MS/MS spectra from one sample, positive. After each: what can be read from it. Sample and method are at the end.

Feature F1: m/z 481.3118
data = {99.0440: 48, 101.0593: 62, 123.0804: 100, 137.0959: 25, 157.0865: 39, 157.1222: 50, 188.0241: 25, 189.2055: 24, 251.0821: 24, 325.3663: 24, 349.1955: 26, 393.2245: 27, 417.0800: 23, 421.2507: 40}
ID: Fragments with one fitting formula: 157.1222 C9H17O2+, 157.0865 C8H13O3+, 123.0804 C8H11O+, 99.0440 C5H7O2+. Candidate ion formulas, none certain: C25H46NaO7+ (62% of fragment height). Observed at 5.1 min.

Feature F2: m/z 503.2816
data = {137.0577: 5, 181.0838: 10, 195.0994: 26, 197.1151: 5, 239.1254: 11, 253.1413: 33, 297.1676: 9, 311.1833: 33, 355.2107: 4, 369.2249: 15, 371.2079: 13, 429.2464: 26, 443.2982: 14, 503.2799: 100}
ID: Candidate ion formulas, none certain: C23H44NaO10+ (94% of fragment height). Observed at 5.1 min.

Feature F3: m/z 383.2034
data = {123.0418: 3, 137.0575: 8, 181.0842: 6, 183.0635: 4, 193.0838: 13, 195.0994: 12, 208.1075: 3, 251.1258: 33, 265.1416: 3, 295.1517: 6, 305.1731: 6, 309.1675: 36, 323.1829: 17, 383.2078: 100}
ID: Neutral losses: C2H4O2 to 323.1829. Candidate ion formulas, none certain: C18H32NaO7+ (98% of fragment height). Observed at 5.1 min.

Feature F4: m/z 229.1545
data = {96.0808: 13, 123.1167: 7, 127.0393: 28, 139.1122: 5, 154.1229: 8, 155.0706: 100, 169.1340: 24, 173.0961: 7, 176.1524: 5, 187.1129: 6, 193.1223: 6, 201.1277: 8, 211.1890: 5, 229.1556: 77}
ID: Best ion formula, uncertain: C11H21N2O3+. A better scan would help confirm this. Observed at 5.2 min.
Peak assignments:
- 96.0808 = C6H10N+
- 123.1167 = C9H15+
- 127.0393 = C6H7O3+
- 139.1122 = C9H15O+
- 154.1229 = C9H16NO+
- 155.0706 = C8H11O3+
- 169.1340 = C9H17N2O+
- 229.1556 = C11H21N2O3+ (precursor)

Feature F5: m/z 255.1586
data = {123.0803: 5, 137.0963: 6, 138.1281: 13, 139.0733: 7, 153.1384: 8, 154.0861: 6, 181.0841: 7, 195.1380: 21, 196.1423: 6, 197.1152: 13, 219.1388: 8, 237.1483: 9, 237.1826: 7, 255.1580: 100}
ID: Best ion formula, uncertain: C14H23O4+. A better scan would help confirm this. Observed at 5.5 min.

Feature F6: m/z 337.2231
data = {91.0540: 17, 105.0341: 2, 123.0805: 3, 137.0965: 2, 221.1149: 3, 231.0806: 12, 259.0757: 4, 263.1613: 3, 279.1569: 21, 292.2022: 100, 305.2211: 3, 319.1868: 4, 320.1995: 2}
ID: Neutral losses: CH3NO to 292.2022. Candidate ion formulas, none certain: C17H29N4O3+ (61% of fragment height). Top candidate: [M+H]+ of C17H28N4O3. Under C17H29N4O3+: main product ions: 292.2022 C16H26N3O2+, 91.0540 C7H7+. Observed at 5.5 min.

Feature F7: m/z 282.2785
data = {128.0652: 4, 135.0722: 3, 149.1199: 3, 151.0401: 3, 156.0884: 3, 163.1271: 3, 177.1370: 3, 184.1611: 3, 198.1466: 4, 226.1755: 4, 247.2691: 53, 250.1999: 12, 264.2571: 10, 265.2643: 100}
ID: Best ion formula, uncertain: C18H36NO+. Much of the strong signal is not assigned to this ion. Observed at 5.7 min.

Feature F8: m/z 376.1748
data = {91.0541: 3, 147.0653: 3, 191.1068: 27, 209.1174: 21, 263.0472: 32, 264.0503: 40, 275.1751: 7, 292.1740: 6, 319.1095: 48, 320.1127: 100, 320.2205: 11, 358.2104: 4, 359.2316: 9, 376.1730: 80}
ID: Best ion formula, uncertain: C20H26NO6+. A better scan would help confirm this. Observed at 5.8 min.
Peak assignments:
- 191.1068 = C12H15O2+
- 209.1174 = C12H17O3+
- 264.0503 = C12H10NO6+
- 320.1127 = C16H18NO6+
- 376.1730 = C20H26NO6+ (precursor)

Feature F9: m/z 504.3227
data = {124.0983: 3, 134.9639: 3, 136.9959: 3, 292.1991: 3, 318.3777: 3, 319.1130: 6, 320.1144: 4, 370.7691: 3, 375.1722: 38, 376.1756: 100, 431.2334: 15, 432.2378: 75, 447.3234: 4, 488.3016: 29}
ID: Best ion formula, uncertain: C29H47NO4P+. Another ion of the same compound would help confirm this. Much of the strong signal is not assigned to this ion. Observed at 5.8 min.

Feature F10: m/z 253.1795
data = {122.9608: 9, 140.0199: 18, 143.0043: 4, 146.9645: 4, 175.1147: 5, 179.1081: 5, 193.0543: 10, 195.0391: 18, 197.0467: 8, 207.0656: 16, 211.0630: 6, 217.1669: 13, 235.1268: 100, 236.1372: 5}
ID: The ion is C15H25O3+. A better scan would help confirm this. Much of the strong signal is not assigned to this ion. Observed at 5.9 min.

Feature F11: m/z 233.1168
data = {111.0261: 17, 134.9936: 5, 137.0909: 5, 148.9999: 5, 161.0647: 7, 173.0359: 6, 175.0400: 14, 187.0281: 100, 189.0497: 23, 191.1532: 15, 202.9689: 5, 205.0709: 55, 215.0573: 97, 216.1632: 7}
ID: The ion is C14H17O3+. A better scan would help confirm this. Much of the strong signal is not assigned to this ion. Observed at 6.0 min.

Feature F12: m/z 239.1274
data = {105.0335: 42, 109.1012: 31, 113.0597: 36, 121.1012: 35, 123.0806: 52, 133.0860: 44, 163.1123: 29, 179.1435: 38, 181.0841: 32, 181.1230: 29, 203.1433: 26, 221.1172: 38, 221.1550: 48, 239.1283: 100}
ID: Likely formula C13H18O4 ([M+H]+, ion C13H19O4+). Observed at 6.1 min.
Peak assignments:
- 105.0335 = C7H5O+
- 109.1012 = C8H13+
- 113.0597 = C6H9O2+
- 121.1012 = C9H13+
- 123.0806 = C8H11O+
- 133.0860 = C6H13O3+
- 163.1123 = C11H15O+
- 181.1230 = C11H17O2+
- 221.1172 = C13H17O3+
- 239.1283 = C13H19O4+ (precursor)

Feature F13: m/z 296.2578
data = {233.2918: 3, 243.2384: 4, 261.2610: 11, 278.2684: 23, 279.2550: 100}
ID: The ion is C18H34NO2+. A better scan would help confirm this. Observed at 6.3 min.

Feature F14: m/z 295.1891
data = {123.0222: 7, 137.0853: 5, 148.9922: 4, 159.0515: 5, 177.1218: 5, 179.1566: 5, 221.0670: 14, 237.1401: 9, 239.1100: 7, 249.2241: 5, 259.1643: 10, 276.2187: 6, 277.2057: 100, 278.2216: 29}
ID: Best ion formula, uncertain: C17H27O4+. A better scan would help confirm this. Much of the strong signal is not assigned to this ion. Observed at 6.3 min.

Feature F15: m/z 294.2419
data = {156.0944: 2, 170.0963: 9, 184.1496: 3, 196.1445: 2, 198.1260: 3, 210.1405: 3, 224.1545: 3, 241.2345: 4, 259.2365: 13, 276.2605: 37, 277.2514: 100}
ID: The ion is C18H32NO2+. A better scan would help confirm this. Much of the strong signal is not assigned to this ion. Observed at 6.6 min.

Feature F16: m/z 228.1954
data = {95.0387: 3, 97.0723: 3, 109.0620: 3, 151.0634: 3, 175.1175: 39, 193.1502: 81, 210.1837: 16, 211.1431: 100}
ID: Best ion formula, uncertain: C13H26NO2+. A better scan would help confirm this. Much of the strong signal is not assigned to this ion. Observed at 6.8 min.

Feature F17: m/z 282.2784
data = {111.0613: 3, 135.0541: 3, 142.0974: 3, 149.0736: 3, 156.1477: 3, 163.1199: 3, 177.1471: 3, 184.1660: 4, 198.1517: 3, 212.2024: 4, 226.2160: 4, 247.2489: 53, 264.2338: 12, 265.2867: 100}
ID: Best ion formula, uncertain: C18H36NO+. Much of the strong signal is not assigned to this ion. Observed at 6.9 min.

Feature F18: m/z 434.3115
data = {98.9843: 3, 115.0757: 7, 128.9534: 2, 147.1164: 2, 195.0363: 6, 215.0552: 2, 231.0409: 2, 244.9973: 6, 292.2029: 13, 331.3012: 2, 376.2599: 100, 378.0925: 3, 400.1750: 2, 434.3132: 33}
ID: Likely formula C23H39N5O3 ([M+H]+, ion C23H40N5O3+). A better scan would help confirm this. Observed at 7.0 min.
Peak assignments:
- 115.0757 = C6H11O2+
- 292.2029 = C16H26N3O2+
- 376.2599 = C21H34N3O3+
- 434.3132 = C23H40N5O3+ (precursor)

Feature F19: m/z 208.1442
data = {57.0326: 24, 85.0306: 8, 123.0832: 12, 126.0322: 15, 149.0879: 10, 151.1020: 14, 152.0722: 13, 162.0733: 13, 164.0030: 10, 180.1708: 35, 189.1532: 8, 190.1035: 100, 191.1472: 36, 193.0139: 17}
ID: The ion is C11H18N3O+. A better scan would help confirm this. Much of the strong signal is not assigned to this ion. Observed at 8.1 min.

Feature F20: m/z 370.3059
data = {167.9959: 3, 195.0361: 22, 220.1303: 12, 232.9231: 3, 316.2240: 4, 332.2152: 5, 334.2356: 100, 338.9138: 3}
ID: Best ion formula, uncertain: C20H40N3O3+. A better scan would help confirm this. Much of the strong signal is not assigned to this ion. Observed at 8.6 min.

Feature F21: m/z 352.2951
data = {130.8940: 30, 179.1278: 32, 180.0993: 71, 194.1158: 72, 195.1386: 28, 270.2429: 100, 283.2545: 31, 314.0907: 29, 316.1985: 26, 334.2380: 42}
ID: Best ion formula, uncertain: C20H38N3O2+. A better scan would help confirm this. Observed at 8.8 min.

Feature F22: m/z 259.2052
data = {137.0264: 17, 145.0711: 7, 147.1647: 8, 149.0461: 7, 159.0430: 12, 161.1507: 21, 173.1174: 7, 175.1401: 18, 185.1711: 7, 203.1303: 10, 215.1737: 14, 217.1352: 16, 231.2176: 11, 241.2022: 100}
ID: The ion is C18H27O+. A better scan would help confirm this. Much of the strong signal is not assigned to this ion. Observed at 9.0 min.

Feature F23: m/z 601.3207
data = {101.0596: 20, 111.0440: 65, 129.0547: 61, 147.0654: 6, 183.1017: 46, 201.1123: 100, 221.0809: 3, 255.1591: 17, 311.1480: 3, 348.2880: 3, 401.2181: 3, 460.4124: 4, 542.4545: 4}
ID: Likely (AA-BD)3 cyclic, O=C1CCCCC(=O)OCCCCOC(=O)CCCCC(=O)OCCCCOC(=O)CCCCC(=O)OCCCCO1 (C30H48O12, [M+H]+). Likely class: Carboxylic acids and derivatives. Observed at 9.0 min.
Peak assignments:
- 101.0596 = C5H9O2+
- 111.0440 = C6H7O2+
- 129.0547 = C6H9O3+
- 147.0654 = C6H11O4+
- 183.1017 = C10H15O3+
- 201.1123 = C10H17O4+
- 255.1591 = C14H23O4+
Chance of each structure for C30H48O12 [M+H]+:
- (AA-BD)3 cyclic, O=C1CCCCC(=O)OCCCCOC(=O)CCCCC(=O)OCCCCOC(=O)CCCCC(=O)OCCCCO1 (0.81)
- none of these (0.19)

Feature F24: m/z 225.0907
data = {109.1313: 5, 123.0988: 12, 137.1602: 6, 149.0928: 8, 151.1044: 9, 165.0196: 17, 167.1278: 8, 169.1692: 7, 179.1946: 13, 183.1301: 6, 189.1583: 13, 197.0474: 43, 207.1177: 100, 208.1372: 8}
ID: The ion is C15H13O2+. A better scan would help confirm this. Much of the strong signal is not assigned to this ion. Observed at 9.3 min.

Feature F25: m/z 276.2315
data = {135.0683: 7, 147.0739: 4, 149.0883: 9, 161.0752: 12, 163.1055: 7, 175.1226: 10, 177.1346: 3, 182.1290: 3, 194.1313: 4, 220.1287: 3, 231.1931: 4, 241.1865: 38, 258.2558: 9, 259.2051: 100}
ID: Best ion formula, uncertain: C18H30NO+. Observed at 9.3 min.
Peak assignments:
- 259.2051 = C18H27O+

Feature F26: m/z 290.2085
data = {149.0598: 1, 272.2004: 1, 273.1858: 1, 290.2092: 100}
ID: The ion is C16H29NNaO2+. Another ion of the same compound would help confirm this. Observed at 9.5 min.

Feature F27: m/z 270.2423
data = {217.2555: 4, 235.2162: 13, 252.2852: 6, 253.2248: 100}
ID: The ion is C16H32NO2+. Much of the strong signal is not assigned to this ion. Observed at 9.6 min.

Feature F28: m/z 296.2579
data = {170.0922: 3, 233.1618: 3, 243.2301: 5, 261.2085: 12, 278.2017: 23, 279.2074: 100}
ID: Best ion formula, uncertain: C18H34NO2+. Another ion of the same compound would help confirm this. Much of the strong signal is not assigned to this ion. Observed at 9.7 min.

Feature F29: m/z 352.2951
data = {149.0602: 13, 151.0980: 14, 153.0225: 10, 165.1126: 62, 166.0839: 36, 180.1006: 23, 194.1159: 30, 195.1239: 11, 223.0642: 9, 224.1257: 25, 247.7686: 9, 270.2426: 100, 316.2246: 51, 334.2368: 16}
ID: The ion is C20H38N3O2+. A better scan would help confirm this. Observed at 10.0 min.

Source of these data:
Species: Homo sapiens
Acquired on: LTQ Orbitrap Velos
Preparation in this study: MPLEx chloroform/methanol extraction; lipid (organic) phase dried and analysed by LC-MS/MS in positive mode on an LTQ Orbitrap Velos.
Run details: method: lipidomics, positive mode; treatment: MERS-CoV delta35 mutant infection; material: Calu-3 2B4 cells; time: 12 hours
Dataset: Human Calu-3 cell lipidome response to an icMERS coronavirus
